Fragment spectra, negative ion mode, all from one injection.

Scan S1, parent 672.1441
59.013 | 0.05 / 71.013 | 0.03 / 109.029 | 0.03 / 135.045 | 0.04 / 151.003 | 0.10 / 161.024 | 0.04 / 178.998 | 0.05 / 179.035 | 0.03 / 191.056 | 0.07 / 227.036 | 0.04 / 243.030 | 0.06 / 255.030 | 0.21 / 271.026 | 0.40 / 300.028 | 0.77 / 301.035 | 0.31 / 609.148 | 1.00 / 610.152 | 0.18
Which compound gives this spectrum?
Formula: undetermined. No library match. Energy setting: 27.5.

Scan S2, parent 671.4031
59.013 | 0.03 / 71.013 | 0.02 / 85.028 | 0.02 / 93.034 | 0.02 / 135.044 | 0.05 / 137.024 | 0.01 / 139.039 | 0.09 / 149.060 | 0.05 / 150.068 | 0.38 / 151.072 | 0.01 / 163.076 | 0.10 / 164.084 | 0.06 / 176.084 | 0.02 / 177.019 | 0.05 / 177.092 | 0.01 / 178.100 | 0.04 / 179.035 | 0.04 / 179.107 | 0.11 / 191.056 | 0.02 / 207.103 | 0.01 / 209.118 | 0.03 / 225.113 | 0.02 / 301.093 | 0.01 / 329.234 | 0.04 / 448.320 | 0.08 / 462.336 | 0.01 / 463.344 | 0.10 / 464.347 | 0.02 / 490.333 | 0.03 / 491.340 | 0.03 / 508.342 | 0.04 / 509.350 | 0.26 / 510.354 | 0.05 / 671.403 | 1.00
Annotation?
Ion C35H59O12-, likely [M-H]- of C35H60O12; structure open. Class: Prenol lipids. Energy setting: 27.5.
Assigned peaks: 139.039 C7H7O3-; 149.060 C9H9O2-; 150.068 C9H10O2-•; 163.076 C10H11O2-; 164.084 C10H12O2-•; 177.019 C9H5O4-; 179.035 C9H7O4-; 179.107 C11H15O2-; 191.056 C7H11O6-; 209.118 C12H17O3-; 225.113 C12H17O4-; 329.234 C18H33O5-; 448.320 C27H44O5-•; 463.344 C28H47O5-; 491.340 C29H47O6-; 509.350 C29H49O7-; 671.403 C35H59O12- (precursor)

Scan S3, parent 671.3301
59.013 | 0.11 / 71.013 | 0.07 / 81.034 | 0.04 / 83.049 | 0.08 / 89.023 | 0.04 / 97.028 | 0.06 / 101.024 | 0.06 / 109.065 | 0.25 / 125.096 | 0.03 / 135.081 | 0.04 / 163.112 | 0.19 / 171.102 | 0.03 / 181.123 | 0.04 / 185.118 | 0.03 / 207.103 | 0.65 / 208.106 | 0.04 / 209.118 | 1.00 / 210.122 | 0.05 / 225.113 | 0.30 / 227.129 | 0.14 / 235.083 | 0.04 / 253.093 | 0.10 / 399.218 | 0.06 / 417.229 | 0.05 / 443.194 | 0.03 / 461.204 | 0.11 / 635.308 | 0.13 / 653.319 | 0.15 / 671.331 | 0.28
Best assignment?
Ion C33H51O14-, likely [M-H]- of C33H52O14; structure open. Energy setting: 27.5.
Assigned peaks: 163.112 C11H15O-; 181.123 C11H17O2-; 207.103 C12H15O3-; 209.118 C12H17O3-; 225.113 C12H17O4-; 227.129 C12H19O4-; 253.093 C9H17O8-; 399.218 C24H31O5-; 417.229 C24H33O6-; 461.204 C21H33O11-; 635.308 C33H47O12-; 653.319 C33H49O13-; 671.331 C33H51O14- (precursor)

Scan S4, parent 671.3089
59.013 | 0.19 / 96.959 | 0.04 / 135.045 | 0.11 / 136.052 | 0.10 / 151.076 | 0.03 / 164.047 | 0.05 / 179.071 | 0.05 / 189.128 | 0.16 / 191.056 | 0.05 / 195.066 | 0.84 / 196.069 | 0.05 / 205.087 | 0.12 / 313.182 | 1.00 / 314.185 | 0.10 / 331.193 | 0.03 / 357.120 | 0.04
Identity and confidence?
Ion formula probably C37H43N4O8-. Energy setting: 27.5.
Assigned peaks: 135.045 C8H7O2-; 136.052 C6H6N3O-; 164.047 C7H6N3O2-; 179.071 C10H11O3-; 189.128 C13H17O-; 195.066 C10H11O4-; 205.087 C12H13O3-; 313.182 C20H25O3-

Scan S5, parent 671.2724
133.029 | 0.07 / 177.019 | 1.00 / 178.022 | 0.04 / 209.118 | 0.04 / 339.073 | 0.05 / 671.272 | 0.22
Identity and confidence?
Candidate ion formulas, none certain: C36H39N4O9- (90% of fragment height). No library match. Energy setting: 27.5.

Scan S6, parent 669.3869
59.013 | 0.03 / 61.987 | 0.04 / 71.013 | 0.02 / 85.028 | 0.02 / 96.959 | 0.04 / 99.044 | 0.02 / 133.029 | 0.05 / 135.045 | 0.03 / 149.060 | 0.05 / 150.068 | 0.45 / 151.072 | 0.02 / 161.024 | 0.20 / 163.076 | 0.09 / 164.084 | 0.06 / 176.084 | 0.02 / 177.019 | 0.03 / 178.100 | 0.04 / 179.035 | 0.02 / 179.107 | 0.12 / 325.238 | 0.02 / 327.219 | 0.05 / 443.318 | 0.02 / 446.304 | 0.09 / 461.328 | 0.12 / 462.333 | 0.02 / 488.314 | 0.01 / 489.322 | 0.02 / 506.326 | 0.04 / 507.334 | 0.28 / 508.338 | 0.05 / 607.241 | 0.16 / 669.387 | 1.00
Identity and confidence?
Losses from the precursor: C6H10O5 to 507.334. Candidate ion formulas, none certain: C36H53N4O8- (82% of fragment height). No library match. Energy setting: 27.5.

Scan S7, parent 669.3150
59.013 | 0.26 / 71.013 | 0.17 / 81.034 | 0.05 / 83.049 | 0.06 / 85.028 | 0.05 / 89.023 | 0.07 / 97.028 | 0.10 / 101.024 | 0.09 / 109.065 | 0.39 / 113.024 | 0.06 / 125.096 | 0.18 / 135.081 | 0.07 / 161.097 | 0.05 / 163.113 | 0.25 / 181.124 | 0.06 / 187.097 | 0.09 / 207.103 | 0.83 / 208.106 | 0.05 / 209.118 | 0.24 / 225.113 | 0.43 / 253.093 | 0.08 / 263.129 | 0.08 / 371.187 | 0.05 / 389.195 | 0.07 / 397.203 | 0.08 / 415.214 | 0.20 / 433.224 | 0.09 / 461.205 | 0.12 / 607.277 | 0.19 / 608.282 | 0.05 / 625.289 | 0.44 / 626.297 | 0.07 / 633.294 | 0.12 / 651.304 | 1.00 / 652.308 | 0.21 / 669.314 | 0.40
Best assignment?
Losses from the precursor: 2 H2O to 633.294. Candidate ion formulas, none certain: C34H45N4O10- (90% of fragment height). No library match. Energy setting: 27.5.

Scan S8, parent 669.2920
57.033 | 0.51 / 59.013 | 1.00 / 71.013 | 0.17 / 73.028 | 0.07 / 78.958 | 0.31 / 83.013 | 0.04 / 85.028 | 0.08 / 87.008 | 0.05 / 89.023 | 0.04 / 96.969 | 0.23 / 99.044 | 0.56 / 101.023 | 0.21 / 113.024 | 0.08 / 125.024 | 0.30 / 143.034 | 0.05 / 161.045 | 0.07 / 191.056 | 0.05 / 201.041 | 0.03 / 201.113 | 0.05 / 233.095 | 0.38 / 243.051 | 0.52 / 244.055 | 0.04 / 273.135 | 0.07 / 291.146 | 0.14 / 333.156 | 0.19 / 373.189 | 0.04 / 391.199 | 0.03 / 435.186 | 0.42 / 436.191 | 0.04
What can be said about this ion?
The ion is C36H45O12-. Energy setting: 27.5.

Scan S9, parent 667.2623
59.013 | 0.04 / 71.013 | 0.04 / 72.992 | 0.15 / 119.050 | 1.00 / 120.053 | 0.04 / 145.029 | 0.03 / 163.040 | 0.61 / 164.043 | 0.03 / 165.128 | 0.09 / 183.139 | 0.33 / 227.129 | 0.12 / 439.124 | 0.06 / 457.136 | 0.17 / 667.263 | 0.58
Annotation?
Ion C32H43O15-, likely [M-H]- of C32H44O15; structure open. Energy setting: 27.5.
Assigned peaks: 163.040 C9H7O3-; 165.128 C11H17O-; 183.139 C11H19O2-; 227.129 C12H19O4-; 439.124 C20H23O11-; 457.136 C20H25O12-; 667.263 C32H43O15- (precursor)

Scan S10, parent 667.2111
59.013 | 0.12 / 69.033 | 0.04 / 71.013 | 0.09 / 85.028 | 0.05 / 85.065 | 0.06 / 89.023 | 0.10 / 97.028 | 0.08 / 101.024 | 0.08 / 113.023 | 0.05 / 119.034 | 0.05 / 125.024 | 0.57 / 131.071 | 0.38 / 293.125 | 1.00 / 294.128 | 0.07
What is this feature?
Candidate ion formulas, none certain: C28H35N4O15- (92% of fragment height). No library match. Energy setting: 27.5.

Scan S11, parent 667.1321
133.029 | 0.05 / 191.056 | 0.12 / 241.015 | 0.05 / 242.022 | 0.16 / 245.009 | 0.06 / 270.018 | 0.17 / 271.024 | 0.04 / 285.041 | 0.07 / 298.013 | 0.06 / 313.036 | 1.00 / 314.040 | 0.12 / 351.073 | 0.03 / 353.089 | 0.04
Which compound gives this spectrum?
Ion formula probably C32H27O16-. Energy setting: 27.5.
Assigned peaks: 133.029 C8H5O2-; 191.056 C7H11O6-; 285.041 C15H9O6-; 313.036 C16H9O7-

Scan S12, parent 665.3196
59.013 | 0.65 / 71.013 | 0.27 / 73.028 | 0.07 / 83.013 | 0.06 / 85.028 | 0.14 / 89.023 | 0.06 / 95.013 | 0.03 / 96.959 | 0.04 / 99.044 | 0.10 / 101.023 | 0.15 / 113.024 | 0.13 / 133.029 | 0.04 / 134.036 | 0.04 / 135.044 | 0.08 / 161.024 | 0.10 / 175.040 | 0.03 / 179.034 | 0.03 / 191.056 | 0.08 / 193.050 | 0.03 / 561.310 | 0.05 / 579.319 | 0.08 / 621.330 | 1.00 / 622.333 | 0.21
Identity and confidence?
Ion C34H49O13-, likely [M-H]- of C34H50O13; structure open. Energy setting: 27.5.

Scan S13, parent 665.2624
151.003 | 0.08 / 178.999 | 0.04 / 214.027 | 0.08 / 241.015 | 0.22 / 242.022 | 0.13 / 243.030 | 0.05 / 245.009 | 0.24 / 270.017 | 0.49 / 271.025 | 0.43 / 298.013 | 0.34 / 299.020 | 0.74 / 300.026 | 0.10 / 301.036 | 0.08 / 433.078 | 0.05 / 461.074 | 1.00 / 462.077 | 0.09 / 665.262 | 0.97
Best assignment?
Candidate ion formulas, none certain: C37H37N4O8- (97% of fragment height). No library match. Energy setting: 27.5.

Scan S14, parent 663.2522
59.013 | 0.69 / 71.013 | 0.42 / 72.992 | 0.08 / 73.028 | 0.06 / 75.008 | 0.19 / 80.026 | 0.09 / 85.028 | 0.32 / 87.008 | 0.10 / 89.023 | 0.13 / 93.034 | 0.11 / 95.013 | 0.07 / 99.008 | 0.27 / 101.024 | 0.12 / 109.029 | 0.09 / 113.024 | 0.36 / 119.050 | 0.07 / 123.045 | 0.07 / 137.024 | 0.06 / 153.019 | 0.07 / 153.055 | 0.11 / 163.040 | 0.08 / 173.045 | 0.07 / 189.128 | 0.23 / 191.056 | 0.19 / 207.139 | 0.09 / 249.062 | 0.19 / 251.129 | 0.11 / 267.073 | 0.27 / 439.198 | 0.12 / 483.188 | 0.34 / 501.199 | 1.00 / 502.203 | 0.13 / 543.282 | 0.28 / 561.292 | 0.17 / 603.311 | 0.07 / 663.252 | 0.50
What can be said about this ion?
Losses from the precursor: C6H10O5 to 501.199, C6H12O6 to 483.188. Fragments with one fitting formula: 80.026 C3H2N3-. Candidate ion formulas, none certain: C30H39N4O13- (92% of fragment height). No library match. Energy setting: 27.5.

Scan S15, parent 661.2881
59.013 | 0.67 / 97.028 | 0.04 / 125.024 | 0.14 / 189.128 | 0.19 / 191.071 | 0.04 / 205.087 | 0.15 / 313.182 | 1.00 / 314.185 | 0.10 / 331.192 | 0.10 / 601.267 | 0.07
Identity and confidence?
Ion formula probably C34H45O13-. Energy setting: 27.5.
Assigned peaks: 125.024 C6H5O3-; 189.128 C13H17O-; 205.087 C12H13O3-; 313.182 C20H25O3-; 331.192 C20H27O4-; 601.267 C32H41O11-

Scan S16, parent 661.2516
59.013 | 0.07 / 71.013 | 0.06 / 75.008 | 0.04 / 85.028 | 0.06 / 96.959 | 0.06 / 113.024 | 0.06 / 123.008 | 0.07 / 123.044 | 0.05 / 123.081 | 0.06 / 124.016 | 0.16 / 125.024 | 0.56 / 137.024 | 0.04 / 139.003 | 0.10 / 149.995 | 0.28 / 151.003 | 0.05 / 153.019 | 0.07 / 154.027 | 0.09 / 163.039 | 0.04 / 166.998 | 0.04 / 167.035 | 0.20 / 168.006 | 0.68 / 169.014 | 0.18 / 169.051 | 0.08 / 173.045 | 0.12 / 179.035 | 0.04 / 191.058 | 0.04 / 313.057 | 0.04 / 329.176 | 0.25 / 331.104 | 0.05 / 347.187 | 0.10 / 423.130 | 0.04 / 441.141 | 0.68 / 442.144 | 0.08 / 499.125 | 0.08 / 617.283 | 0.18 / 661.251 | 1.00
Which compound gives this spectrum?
Candidate ion formulas, none certain: C34H37N4O10- (92% of fragment height). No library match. Energy setting: 27.5.

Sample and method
Study organism: Solidago canadensis
MS platform: Q Exactive
Title: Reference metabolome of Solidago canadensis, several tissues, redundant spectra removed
